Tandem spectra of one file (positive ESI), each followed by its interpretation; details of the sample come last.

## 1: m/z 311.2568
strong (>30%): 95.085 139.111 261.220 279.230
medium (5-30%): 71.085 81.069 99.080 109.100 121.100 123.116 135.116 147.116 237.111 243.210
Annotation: Tentatively the lipid FA 18:2;O methyl ester (C19H34O3, [M+H]+). Confidence 0.63. RT = 9.9 min.
Peak formulas, by exact mass: 279.230 C18H31O2+ (loss of CH4O); 261.220 C18H29O+ (loss of CH6O2); 243.210 C18H27+ (loss of CH8O3); 147.116 C11H15+; 139.111 C9H15O+; 135.116 C10H15+; 123.116 C9H15+; 121.100 C9H13+; 109.100 C8H13+; 99.080 C6H11O+; 95.085 C7H11+; 81.069 C6H9+; 71.085 C5H11+

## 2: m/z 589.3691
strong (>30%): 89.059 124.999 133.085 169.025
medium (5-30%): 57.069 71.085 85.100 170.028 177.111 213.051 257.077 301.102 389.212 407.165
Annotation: C27H58O11P+; most likely C27H57O11P as [M+H]+. No structure assigned. Class: Organic phosphoric acids and derivatives. Confidence 0.79. RT = 9.9 min.
Peak formulas, by exact mass: 407.165 C14H32O11P+; 301.102 C10H22O8P+; 257.077 C8H18O7P+; 213.051 C6H14O6P+; 169.025 C4H10O5P+; 133.085 C6H13O3+; 124.999 C2H6O4P+; 89.059 C4H9O2+; 85.100 C6H13+; 71.085 C5H11+; 57.069 C4H9+
Possible structures for C27H57O11P [M+H]+ (probability): CCCCCCCCCCCCCOCCOCCOCCOCCOCCOCCOCCOP(=O)(O)O (in silico): 6%; CC(C)CCCCCCCCCCOCCOCCOCCOCCOCCOCCOCCOP(=O)(O)O (in silico): 4%; something else: 90%

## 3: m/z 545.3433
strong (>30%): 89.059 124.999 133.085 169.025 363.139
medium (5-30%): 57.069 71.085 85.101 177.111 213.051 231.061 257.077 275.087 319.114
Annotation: Tentatively CCCCCCCCCCCCCOCCOCCOCCOCCOCCOCCOP(=O)(O)O or a related isomer (C25H53O10P, [M+H]+). Class: Organic phosphoric acids and derivatives. Confidence 0.51. RT = 9.6 min.
Peak formulas, by exact mass: 363.139 C12H28O10P+; 319.114 C10H24O9P+; 275.087 C8H20O8P+; 257.077 C8H18O7P+; 231.061 C6H16O7P+; 213.051 C6H14O6P+; 169.025 C4H10O5P+; 133.085 C6H13O3+; 124.999 C2H6O4P+; 89.059 C4H9O2+; 85.101 C6H13+; 71.085 C5H11+; 57.069 C4H9+
Possible structures for C25H53O10P [M+H]+ (probability): CCCCCCCCCCCCCOCCOCCOCCOCCOCCOCCOP(=O)(O)O: 18%; CC(C)CCCCCCCCCCOCCOCCOCCOCCOCCOCCOP(=O)(O)O: 8%; something else: 74%

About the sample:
Source given for the study: environmental samples
Instrument: LTQ Orbitrap Elite
Sample: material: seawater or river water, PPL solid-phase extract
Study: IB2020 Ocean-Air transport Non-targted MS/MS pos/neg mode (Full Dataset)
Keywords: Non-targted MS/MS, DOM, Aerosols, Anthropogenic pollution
